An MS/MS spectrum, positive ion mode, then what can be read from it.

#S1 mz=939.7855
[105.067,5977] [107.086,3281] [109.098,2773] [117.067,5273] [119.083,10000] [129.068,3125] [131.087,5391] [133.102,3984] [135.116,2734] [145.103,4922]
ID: Ion formula probably C63H103O5+. Some main peaks are unassigned, so the spectrum may be mixed. It comes off at 7.4 min.

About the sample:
Species: Gambierdiscus balechii
Method: DDA UPLC-HRMS/MS
Material: dinoflagellate cell extract
Strain: GtoxSAM092414
Data set: Global mass spectrometric analysis reveals chemical diversity of secondary metabolites and 44-methylgambierone production in Philippine Gambierdiscus strains
Keywords: maitotoxin, marine toxins, ciguatoxin, ciguatera poisoning, dinoflagellates, secondary metabolites
